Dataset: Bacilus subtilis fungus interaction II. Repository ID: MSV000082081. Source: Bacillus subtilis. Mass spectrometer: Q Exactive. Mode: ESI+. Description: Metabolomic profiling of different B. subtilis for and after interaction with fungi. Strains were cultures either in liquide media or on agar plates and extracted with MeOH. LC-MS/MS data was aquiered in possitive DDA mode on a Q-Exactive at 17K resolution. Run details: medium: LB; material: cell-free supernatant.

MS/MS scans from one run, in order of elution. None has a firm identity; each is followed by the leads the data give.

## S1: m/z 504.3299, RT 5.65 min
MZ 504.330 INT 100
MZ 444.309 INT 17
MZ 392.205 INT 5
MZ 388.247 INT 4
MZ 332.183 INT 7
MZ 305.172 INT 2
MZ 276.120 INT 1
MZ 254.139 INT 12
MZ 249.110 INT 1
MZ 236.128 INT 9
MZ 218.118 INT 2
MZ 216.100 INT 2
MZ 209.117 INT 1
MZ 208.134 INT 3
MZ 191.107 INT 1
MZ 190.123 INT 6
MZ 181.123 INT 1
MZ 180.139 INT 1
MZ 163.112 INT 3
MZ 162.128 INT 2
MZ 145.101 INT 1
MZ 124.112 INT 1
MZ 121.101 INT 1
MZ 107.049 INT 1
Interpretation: No formula scored well. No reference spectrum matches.

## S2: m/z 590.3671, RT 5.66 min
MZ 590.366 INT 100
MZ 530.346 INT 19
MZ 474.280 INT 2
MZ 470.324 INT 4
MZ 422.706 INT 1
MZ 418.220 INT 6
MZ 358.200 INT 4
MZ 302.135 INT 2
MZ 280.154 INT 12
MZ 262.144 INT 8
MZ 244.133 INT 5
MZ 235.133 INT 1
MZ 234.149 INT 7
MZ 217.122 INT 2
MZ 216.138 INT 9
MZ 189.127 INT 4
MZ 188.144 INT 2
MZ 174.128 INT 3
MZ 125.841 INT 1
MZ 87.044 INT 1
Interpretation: No formula scored well. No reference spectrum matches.

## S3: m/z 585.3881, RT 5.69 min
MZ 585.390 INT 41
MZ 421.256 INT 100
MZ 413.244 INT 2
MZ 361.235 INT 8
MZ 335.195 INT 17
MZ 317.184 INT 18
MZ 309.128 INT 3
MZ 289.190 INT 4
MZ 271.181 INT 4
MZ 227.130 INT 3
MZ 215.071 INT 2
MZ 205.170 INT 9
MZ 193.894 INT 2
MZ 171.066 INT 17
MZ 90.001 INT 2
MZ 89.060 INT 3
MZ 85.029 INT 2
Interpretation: No formula scored well. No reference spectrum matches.

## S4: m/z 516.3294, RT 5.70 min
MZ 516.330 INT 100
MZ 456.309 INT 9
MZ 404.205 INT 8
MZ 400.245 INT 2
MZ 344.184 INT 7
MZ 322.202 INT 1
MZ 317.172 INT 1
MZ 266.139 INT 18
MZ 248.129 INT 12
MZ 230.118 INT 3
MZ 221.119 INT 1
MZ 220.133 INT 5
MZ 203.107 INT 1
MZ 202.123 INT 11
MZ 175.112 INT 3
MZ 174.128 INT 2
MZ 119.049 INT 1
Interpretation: No formula scored well. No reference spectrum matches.

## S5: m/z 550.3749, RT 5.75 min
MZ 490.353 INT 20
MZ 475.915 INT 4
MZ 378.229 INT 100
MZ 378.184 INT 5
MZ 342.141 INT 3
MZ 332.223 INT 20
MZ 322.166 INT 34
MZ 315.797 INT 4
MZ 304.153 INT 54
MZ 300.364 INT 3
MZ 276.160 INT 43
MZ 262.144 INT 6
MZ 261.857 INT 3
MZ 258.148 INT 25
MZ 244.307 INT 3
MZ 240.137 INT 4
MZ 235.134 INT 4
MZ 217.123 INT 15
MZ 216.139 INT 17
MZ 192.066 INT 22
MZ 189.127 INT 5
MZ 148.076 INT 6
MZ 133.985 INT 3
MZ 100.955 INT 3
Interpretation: No formula scored well. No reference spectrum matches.

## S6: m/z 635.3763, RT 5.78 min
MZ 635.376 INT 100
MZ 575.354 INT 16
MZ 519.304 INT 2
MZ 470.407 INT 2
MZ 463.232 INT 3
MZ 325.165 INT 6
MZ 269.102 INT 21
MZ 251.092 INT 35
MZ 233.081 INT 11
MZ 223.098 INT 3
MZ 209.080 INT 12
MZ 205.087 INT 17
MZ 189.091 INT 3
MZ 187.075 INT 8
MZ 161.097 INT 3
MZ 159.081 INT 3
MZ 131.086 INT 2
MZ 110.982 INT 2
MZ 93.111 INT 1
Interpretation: No formula scored well. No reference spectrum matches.

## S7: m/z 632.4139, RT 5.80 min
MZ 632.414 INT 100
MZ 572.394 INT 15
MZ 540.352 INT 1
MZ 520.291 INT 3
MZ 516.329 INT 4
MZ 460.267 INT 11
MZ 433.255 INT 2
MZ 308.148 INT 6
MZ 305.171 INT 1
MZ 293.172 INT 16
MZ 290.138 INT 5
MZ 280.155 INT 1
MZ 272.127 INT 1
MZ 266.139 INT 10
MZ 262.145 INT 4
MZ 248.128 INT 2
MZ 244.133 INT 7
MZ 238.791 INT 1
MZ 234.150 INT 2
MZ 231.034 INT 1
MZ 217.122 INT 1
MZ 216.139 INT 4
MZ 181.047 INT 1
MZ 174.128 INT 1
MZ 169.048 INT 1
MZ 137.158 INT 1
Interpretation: No formula scored well. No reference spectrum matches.

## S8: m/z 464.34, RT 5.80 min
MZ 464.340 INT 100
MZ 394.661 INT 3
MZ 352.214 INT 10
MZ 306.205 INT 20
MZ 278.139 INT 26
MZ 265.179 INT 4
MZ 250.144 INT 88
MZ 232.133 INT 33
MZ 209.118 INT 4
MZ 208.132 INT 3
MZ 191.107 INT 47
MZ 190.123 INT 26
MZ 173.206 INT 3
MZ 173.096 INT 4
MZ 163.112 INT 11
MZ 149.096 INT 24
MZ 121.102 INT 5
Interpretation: No formula scored well. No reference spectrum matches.

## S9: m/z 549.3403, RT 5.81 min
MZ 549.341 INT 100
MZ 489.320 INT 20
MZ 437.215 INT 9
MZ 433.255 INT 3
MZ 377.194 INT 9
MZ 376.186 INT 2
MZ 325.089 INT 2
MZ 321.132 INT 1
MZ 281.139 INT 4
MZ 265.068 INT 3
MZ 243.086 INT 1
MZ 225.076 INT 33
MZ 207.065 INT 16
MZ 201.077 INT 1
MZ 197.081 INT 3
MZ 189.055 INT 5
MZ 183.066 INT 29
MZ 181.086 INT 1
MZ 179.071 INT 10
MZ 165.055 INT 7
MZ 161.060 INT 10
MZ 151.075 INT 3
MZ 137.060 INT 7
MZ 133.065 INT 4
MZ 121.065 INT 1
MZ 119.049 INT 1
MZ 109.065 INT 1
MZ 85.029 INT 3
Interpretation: No formula scored well. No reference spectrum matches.

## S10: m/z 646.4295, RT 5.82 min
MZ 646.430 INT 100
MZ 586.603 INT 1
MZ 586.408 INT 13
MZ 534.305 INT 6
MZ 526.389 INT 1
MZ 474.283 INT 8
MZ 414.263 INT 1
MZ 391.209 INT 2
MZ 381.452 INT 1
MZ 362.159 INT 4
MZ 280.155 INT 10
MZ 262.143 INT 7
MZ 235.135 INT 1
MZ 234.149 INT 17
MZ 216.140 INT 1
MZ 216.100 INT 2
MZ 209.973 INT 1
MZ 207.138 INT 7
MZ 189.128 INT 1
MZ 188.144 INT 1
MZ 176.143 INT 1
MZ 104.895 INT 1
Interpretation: No formula scored well. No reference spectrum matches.

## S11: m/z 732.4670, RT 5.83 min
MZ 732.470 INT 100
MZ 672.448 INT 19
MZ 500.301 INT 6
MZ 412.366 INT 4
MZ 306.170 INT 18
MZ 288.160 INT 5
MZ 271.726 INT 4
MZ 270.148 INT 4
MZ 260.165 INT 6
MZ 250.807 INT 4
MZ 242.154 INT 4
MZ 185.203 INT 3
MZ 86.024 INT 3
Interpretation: No formula scored well. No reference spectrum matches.

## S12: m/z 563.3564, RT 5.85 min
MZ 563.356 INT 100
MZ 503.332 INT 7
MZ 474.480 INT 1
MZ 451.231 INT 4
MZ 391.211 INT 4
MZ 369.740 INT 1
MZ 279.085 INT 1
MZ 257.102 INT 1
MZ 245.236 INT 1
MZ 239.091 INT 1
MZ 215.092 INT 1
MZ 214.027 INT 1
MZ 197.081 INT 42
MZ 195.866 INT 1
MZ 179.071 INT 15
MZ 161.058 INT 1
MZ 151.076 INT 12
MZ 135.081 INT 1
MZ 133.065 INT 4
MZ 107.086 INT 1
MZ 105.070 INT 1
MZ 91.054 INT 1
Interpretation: No formula scored well. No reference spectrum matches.

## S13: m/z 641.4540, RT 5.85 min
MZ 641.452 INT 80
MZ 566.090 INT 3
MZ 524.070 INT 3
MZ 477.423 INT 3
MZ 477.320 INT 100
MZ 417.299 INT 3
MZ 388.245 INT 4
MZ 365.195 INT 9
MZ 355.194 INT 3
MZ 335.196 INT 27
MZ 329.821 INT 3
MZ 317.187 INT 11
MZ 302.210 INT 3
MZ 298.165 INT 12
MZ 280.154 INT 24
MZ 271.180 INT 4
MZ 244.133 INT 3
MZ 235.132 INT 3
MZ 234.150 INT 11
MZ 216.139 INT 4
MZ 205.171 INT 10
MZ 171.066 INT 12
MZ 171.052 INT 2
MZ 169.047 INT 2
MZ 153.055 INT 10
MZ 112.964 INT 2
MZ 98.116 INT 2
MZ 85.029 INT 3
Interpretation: No formula scored well. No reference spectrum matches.

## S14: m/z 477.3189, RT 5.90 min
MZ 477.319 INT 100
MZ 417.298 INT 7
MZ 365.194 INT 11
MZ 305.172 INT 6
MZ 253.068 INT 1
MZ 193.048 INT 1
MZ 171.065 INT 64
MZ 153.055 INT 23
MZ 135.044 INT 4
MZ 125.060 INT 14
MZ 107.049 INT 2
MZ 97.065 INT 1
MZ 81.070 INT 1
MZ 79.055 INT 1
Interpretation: No formula scored well. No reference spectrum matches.

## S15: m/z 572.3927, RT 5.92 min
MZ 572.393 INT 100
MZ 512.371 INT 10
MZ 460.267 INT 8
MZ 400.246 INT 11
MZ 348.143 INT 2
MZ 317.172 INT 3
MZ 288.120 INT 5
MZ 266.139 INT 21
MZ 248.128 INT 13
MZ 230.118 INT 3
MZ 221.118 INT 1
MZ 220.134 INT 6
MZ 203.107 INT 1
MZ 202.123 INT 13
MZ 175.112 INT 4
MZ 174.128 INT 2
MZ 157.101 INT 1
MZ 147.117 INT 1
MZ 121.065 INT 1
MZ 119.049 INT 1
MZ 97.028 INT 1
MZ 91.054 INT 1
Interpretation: No formula scored well. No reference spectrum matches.

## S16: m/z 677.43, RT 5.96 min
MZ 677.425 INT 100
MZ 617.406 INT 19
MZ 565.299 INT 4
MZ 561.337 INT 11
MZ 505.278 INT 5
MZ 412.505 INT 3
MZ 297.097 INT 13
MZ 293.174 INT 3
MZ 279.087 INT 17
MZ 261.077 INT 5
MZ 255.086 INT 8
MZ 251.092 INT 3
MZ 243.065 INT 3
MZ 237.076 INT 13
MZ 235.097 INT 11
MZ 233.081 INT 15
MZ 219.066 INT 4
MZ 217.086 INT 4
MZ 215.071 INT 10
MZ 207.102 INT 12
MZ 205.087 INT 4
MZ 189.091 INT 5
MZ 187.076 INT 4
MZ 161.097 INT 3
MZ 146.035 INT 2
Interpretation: No formula scored well. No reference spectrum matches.

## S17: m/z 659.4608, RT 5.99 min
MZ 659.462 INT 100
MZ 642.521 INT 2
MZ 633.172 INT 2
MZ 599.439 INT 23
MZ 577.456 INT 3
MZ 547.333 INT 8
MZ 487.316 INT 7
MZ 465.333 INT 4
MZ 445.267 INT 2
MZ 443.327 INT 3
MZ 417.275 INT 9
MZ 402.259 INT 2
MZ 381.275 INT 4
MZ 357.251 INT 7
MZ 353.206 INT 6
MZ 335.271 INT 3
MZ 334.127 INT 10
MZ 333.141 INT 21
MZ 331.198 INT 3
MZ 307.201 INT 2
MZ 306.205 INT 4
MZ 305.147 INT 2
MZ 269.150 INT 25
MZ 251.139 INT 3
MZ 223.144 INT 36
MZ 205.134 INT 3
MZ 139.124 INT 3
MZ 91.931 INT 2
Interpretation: No formula scored well. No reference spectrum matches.

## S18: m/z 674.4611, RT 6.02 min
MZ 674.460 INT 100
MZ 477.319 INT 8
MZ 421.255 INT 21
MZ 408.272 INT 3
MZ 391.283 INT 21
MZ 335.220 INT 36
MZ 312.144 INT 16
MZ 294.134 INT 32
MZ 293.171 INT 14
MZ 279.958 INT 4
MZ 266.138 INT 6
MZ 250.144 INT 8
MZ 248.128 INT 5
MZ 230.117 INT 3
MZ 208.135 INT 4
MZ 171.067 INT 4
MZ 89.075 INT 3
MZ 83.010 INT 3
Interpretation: No formula scored well. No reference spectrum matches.

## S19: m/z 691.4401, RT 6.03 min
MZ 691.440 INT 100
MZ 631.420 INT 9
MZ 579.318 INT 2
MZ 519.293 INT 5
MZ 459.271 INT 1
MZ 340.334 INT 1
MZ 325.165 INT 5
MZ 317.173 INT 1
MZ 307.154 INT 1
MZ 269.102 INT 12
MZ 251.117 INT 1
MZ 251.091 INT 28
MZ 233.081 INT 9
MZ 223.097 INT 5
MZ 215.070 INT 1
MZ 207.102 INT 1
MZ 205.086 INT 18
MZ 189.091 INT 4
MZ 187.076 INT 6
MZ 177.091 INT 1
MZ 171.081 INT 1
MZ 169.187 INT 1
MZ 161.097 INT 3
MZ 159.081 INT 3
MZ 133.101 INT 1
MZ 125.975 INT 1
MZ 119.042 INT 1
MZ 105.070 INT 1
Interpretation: No formula scored well. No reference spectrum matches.
